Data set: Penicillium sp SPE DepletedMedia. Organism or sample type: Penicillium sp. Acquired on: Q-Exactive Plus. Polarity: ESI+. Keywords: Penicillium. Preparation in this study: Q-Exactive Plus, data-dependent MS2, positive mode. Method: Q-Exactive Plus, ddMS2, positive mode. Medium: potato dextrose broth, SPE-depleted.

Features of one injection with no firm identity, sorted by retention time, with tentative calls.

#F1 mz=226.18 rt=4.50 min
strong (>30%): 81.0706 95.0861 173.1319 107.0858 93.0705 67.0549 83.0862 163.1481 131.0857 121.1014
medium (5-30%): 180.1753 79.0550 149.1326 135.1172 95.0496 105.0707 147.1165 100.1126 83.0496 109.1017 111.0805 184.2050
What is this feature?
By mass alone: 107.0858 C8H11+, 95.0861 C7H11+, 93.0705 C7H9+, 81.0706 C6H9+, 67.0549 C5H7+.

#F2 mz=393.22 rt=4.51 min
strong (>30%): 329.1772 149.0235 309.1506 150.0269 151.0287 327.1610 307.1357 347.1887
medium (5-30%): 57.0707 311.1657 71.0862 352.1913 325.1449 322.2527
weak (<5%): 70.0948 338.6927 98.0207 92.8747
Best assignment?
By mass alone: 149.0235 C8H5O3+, 71.0862 C5H11+.

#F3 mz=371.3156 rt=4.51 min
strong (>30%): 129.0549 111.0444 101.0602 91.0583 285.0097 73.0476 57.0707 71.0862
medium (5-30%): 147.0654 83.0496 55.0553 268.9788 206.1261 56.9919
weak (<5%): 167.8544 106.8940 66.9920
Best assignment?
By mass alone: 147.0654 C6H11O4+, 129.0549 C6H9O3+, 111.0444 C6H7O2+, 101.0602 C5H9O2+, 71.0862 C5H11+. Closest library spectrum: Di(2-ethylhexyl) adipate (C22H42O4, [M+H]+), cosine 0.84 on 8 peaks; too weak to name it.
